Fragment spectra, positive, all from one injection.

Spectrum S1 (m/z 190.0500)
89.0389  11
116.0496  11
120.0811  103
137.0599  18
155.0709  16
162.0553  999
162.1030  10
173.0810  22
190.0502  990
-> Tentatively Kynurenic acid, O=C(O)c1cc(=O)c2ccccc2[nH]1 (C10H7NO3, [M+H]+). (p = 0.61). Eluted at 184 s.
Peak formulas, by exact mass: 162.0553: C9H8NO2+ (loss of CO) | 190.0502: precursor
Structure candidates for C10H7NO3 [M+H]+, most likely first: Kynurenic acid, O=C(O)c1cc(=O)c2ccccc2[nH]1 (61%) | 8-hydroxy-2-quinolinecarboxylic acid, O=C(O)c1ccc2cccc(O)c2n1 (5%) | not listed (34%)

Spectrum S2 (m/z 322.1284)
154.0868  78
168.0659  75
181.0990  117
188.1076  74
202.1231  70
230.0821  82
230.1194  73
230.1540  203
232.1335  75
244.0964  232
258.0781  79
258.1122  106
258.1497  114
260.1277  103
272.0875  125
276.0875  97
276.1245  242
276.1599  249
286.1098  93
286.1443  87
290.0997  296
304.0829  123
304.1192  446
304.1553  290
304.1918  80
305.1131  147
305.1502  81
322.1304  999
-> Composition C16H20NO6+; not identified further. Eluted at 201 s.

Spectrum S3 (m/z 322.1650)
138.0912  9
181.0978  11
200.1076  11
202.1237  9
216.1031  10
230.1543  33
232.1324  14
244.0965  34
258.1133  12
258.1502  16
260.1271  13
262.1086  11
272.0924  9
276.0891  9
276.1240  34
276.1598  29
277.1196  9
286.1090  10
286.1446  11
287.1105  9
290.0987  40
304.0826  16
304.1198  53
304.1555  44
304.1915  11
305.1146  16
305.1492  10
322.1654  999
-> Likely formula C17H23NO5 ([M+H]+, ion C17H24NO5+). (p = 0.87). Eluted at 203 s.
Peak formulas, by exact mass: 138.0912: C8H12NO+ (loss of C9H12O4) | 200.1076: C13H14NO+ (loss of C4H10O4) | 202.1237: C13H16NO+ (loss of C4H8O4) | 216.1031: C13H14NO2+ (loss of C4H10O3) | 230.1543: C15H20NO+ (loss of C2H4O4) | 244.0965: C14H14NO3+ (loss of C3H10O2) | 258.1133: C15H16NO3+ (loss of C2H8O2) | 258.1502: C16H20NO2+ (loss of CH2O2 + H2O) | 262.1086: C14H16NO4+ (loss of C3H8O) | 276.1240: C15H18NO4+ (loss of C2H6O) | 276.1598: C16H22NO3+ (loss of CH2O2) | 286.1446: C17H20NO3+ (loss of 2 H2O) | 304.1555: C17H22NO4+ (loss of H2O) | 322.1654: precursor

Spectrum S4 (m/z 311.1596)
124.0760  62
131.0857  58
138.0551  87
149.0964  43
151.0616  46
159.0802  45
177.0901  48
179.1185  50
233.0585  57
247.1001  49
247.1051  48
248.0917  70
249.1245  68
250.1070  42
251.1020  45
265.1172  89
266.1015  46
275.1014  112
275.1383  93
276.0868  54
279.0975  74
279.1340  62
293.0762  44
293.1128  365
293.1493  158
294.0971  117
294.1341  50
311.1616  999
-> Ion formula probably C15H23N2O5+. This ion alone may not settle the call. Eluted at 164 s.

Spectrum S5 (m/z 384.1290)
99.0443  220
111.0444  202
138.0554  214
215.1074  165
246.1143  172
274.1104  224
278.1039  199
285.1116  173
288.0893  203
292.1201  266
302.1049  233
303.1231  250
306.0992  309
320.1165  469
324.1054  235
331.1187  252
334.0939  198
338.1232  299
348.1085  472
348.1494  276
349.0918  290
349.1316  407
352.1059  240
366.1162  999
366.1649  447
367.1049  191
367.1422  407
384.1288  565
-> Ion formula probably C17H22NO9+. A better scan would help confirm this. Eluted at 191 s.

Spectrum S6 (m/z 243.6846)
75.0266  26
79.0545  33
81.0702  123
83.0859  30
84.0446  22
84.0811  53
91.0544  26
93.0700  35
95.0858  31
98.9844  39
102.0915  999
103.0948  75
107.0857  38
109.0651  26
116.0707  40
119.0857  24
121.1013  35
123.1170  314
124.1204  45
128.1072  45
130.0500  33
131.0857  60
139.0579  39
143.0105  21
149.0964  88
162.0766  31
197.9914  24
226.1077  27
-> No confident match or formula. Eluted at 178 s.

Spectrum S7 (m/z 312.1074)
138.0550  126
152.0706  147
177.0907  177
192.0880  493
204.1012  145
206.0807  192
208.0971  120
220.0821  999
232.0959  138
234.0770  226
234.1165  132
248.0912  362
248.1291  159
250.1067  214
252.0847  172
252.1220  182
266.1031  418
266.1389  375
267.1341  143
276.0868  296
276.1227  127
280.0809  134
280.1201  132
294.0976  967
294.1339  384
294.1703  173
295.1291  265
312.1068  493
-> Likely formula C14H17NO7 ([M+H]+, ion C14H18NO7+). (p = 0.80). Eluted at 166 s.
Peak formulas, by exact mass: 138.0550: C7H8NO2+ (loss of C7H10O5) | 152.0706: C8H10NO2+ (loss of C6H8O5) | 177.0907: C11H13O2+ (loss of C3H5NO5) | 206.0807: C11H12NO3+ (loss of C3H6O4) | 208.0971: C11H14NO3+ (loss of C3H4O4) | 220.0821: C8H14NO6+ (loss of C6H4O) | 234.0770: C12H12NO4+ (loss of C2H6O3) | 248.0912: C13H14NO4+ (loss of CH2O2 + H2O) | 266.1031: C13H16NO5+ (loss of CH2O2) | 276.0868: C14H14NO5+ (loss of 2 H2O) | 280.0809: C13H14NO6+ (loss of CH4O) | 294.0976: C14H16NO6+ (loss of H2O) | 312.1068: precursor

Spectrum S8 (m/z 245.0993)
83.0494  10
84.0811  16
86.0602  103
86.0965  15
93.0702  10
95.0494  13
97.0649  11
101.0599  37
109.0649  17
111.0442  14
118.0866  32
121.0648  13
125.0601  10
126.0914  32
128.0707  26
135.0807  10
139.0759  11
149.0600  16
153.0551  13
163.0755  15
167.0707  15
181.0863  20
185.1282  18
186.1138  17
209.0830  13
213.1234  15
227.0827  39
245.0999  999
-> By mass alone: 135.0807 C9H11O+, 128.0707 C6H10NO2+, 126.0914 C7H12NO+, 121.0648 C8H9O+, 109.0649 C7H9O+, 101.0599 C5H9O2+, 95.0494 C6H7O+, 93.0702 C7H9+, 86.0965 C5H12N+, 86.0602 C4H8NO+, 84.0811 C5H10N+, 83.0494 C5H7O+. Commonly read as 84.0811 (lysine or pipecolate immonium), though other structures fit. Eluted at 170 s.

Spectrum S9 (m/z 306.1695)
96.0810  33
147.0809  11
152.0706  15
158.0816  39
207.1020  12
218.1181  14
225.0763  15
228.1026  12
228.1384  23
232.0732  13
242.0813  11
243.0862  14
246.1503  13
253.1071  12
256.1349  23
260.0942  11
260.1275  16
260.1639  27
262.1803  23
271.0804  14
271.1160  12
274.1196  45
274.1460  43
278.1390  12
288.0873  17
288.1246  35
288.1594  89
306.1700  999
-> Likely formula C17H23NO4 ([M+H]+, ion C17H24NO4+). (p = 0.82). Eluted at 207 s.
Peak formulas, by exact mass: 96.0810: C6H10N+ | 147.0809: C10H11O+ (loss of C7H13NO3) | 152.0706: C8H10NO2+ (loss of C9H14O2) | 158.0816: C7H12NO3+ (loss of C10H12O) | 207.1020: C12H15O3+ (loss of C5H9NO) | 218.1181: C13H16NO2+ (loss of C4H8O2) | 228.1026: C14H14NO2+ (loss of C3H10O2) | 228.1384: C15H18NO+ (loss of C2H6O3) | 232.0732: C13H12O4+• | 260.1275: C15H18NO3+ (loss of C2H6O) | 260.1639: C16H22NO2+ (loss of CH2O2) | 262.1803: C16H24NO2+ (loss of CO2) | 274.1196: C16H18O4+• | 278.1390: C15H20NO4+ (loss of C2H4) | 288.1594: C17H22NO3+ (loss of H2O) | 306.1700: precursor
Structure candidates for C17H23NO4 [M+H]+, most likely first: COC1CC=C2CCN3CCCC4(O)COC(=O)C=C4C23C1 (9%) | COC1CC=C2CCN3CCCC4(CO)OC(=O)C=C4C23C1 (3%) | not listed (88%)

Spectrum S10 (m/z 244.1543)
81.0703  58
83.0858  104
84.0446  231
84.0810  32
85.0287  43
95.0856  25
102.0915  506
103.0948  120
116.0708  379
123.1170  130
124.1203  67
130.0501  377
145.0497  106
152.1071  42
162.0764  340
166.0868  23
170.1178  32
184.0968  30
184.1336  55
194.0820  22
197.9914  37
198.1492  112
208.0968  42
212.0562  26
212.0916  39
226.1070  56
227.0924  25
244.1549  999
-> Mass differences fit CH2O2 to 198.1492, C2H4O2 to 184.1336. By mass alone: 170.1178 C9H16NO2+, 162.0764 C6H12NO4+, 152.1071 C9H14NO+, 145.0497 C6H9O4+, 130.0501 C5H8NO3+, 123.1170 C9H15+, 116.0708 C5H10NO2+, 102.0915 C5H12NO+, 85.0287 C4H5O2+, 84.0810 C5H10N+, 84.0446 C4H6NO+, 83.0858 C6H11+, 81.0703 C6H9+. Commonly read as 84.0446 (glutamate or glutamine fragment), though other structures fit. Eluted at 176 s.

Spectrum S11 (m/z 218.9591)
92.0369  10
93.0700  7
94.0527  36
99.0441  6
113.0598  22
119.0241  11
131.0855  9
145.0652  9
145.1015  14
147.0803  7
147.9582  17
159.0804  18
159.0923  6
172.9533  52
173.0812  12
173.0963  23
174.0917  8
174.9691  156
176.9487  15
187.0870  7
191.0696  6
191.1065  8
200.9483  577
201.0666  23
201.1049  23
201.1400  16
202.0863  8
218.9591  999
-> Mass differences fit H2O to 200.9483, CO2 to 174.9691. Eluted at 205 s.

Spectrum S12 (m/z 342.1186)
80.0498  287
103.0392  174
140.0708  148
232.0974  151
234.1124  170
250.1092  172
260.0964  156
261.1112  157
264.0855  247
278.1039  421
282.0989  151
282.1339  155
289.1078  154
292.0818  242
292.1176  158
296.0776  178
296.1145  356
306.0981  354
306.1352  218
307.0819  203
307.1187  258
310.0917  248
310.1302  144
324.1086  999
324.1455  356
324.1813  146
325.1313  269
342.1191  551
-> Likely formula C15H19NO8 ([M+H]+, ion C15H20NO8+). (p = 0.78). Eluted at 202 s.
Peak formulas, by exact mass: 80.0498: C5H6N+ | 103.0392: C4H7O3+ | 140.0708: C7H10NO2+ | 232.0974: C13H14NO3+ (loss of C2H6O5) | 234.1124: C13H16NO3+ (loss of C2H4O5) | 292.0818: C14H14NO6+ (loss of CH6O2) | 296.0776: C13H14NO7+ (loss of C2H6O) | 306.0981: C15H16NO6+ (loss of 2 H2O) | 307.0819: C15H15O7+ (loss of H2O + NH3) | 310.0917: C14H16NO7+ (loss of CH4O) | 324.1086: C15H18NO7+ (loss of H2O) | 342.1191: precursor

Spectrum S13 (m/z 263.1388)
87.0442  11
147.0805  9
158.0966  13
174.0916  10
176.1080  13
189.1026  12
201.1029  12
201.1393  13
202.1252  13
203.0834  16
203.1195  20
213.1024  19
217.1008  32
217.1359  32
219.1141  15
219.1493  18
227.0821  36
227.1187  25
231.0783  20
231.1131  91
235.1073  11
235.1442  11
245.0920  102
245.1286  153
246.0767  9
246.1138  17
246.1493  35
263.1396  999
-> Composition C14H19N2O3+; not identified further. Eluted at 165 s.

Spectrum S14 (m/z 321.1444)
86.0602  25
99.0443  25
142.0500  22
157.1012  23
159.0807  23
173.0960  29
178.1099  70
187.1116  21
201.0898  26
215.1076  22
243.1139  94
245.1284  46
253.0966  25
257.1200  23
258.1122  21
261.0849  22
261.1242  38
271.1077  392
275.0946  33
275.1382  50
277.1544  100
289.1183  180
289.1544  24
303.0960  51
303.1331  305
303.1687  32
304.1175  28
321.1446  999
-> Likely formula C16H20N2O5 ([M+H]+, ion C16H21N2O5+). (p = 0.78). Eluted at 210 s.
Peak formulas, by exact mass: 86.0602: C4H8NO+ | 99.0443: C5H7O2+ | 142.0500: C6H8NO3+ (loss of C10H13NO2) | 157.1012: C12H13+ (loss of C4H8N2O5) | 159.0807: C11H11O+ (loss of C5H10N2O4) | 173.0960: C12H13O+ (loss of C4H8N2O4) | 178.1099: C10H14N2O+• | 187.1116: C13H15O+ (loss of C3H6N2O4) | 215.1076: C14H15O2+ (loss of C2H6N2O3) | 243.1139: C14H15N2O2+ (loss of C2H6O3) | 245.1284: C14H17N2O2+ (loss of C2H4O3) | 253.0966: C15H13N2O2+ (loss of CH8O3) | 258.1122: C15H16NO3+ (loss of CH5NO2) | 261.1242: C14H17N2O3+ (loss of C2H4O2) | 271.1077: C15H15N2O3+ (loss of CH6O2) | 277.1544: C15H21N2O3+ (loss of CO2) | 289.1183: C15H17N2O4+ (loss of CH4O) | 303.1331: C16H19N2O4+ (loss of H2O) | 304.1175: C16H18NO5+ (loss of NH3) | 321.1446: precursor

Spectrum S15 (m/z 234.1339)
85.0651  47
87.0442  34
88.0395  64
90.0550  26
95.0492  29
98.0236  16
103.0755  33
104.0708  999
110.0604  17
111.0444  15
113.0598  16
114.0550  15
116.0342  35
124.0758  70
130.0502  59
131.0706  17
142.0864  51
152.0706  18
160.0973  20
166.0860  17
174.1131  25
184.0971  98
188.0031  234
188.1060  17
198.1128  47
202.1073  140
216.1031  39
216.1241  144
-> Tentatively Methyl pantothenate, COC(=O)CCNC(=O)C(O)C(C)(C)CO (C10H19NO5, [M+H]+). Likely class: Carboxylic acids and derivatives. (p = 0.62). Eluted at 188 s.
Peak formulas, by exact mass: 85.0651: C5H9O+ (loss of C5H11NO4) | 88.0395: C3H6NO2+ (loss of C7H14O3) | 104.0708: C4H10NO2+ (loss of C6H10O3) | 124.0758: C7H10NO+ (loss of C3H10O4) | 130.0502: C5H8NO3+ (loss of C5H12O2) | 142.0864: C7H12NO2+ (loss of C3H8O3) | 184.0971: C9H14NO3+ (loss of CH6O2) | 198.1128: C10H16NO3+ (loss of 2 H2O) | 202.1073: C9H16NO4+ (loss of CH4O) | 216.1241: C10H18NO4+ (loss of H2O)
Structure candidates for C10H19NO5 [M+H]+, most likely first: Methyl pantothenate, COC(=O)CCNC(=O)C(O)C(C)(C)CO (62%) | not listed (38%)

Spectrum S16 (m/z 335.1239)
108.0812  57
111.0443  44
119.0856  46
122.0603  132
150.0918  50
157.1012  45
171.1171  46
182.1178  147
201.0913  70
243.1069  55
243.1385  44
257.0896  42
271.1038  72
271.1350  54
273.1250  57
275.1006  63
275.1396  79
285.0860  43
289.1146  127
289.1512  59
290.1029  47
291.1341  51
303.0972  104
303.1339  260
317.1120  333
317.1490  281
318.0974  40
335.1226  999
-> Ion formula probably C16H19N2O6+. This ion alone may not settle the call. Eluted at 194 s.

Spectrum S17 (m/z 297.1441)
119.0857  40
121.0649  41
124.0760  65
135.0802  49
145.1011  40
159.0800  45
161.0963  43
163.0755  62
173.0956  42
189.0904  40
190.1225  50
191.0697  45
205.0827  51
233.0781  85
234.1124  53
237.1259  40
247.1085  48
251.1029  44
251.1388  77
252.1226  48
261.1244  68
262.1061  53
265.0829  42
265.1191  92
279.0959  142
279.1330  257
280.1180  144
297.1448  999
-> Composition C14H21N2O5+; not identified further. (p = 0.99). Eluted at 169 s.
Peak formulas, by exact mass: 119.0857: C9H11+ (loss of C5H10N2O5) | 121.0649: C8H9O+ (loss of C6H12N2O4) | 124.0760: C7H10NO+ (loss of C7H11NO4) | 135.0802: C9H11O+ (loss of C5H10N2O4) | 145.1011: C11H13+ (loss of C3H8N2O5) | 159.0800: C11H11O+ (loss of C3H10N2O4) | 161.0963: C11H13O+ (loss of C3H8N2O4) | 163.0755: C10H11O2+ (loss of C4H10N2O3) | 173.0956: C12H13O+ (loss of C2H8N2O4) | 189.0904: C12H13O2+ (loss of C2H8N2O3) | 190.1225: C12H16NO+ (loss of C2H5NO4) | 191.0697: C11H11O3+ (loss of C3H10N2O2) | 205.0827: C7H13N2O5+ (loss of C7H8) | 234.1124: C13H16NO3+ (loss of CH5NO2) | 247.1085: C13H15N2O3+ (loss of CH6O2) | 251.1029: C12H15N2O4+ (loss of C2H6O) | 251.1388: C13H19N2O3+ (loss of CH2O2) | 252.1226: C13H18NO4+ (loss of CH3NO) | 261.1244: C14H17N2O3+ (loss of 2 H2O) | 265.1191: C13H17N2O4+ (loss of CH4O) | 280.1180: C14H18NO5+ (loss of NH3) | 297.1448: precursor

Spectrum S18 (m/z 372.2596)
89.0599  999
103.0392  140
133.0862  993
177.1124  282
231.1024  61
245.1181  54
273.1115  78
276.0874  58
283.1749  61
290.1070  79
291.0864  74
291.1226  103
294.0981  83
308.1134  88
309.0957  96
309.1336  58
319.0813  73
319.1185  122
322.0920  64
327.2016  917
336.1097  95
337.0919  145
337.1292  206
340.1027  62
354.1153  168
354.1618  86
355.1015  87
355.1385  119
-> Likely formula C16H34O8 ([M+NH4]+, ion C16H38NO8+). A better scan would help confirm this. (p = 0.88). Eluted at 201 s.
Peak formulas, by exact mass: 89.0599: C4H9O2+ | 103.0392: C4H7O3+ | 133.0862: C6H13O3+ | 177.1124: C8H17O4+ (loss of C8H21NO4) | 283.1749: C12H27O7+ (loss of C4H11NO) | 327.2016: C14H31O8+ (loss of C2H7N)

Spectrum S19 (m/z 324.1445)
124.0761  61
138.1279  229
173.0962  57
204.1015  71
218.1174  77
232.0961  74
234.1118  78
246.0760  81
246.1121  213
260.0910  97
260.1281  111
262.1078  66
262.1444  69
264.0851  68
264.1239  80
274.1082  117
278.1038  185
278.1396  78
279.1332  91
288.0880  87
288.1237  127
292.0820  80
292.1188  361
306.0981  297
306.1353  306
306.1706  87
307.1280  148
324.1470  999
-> Mass differences fit H2O to 306.1353, CH4O to 292.1188, 2 H2O to 288.1237, C2H6O to 278.1038. By mass alone: 138.1279 C9H16N+, 124.0761 C7H10NO+. Eluted at 194 s.

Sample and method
Source given for the study: environmental samples
MS platform: Q-Exactive
Preparation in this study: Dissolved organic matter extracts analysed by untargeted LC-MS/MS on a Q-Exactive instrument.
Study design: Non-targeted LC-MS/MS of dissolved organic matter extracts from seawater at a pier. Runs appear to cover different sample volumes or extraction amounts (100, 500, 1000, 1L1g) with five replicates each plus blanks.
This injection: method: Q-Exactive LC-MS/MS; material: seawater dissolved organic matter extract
Project: DOM Scripps Pier - 02162016
Keywords: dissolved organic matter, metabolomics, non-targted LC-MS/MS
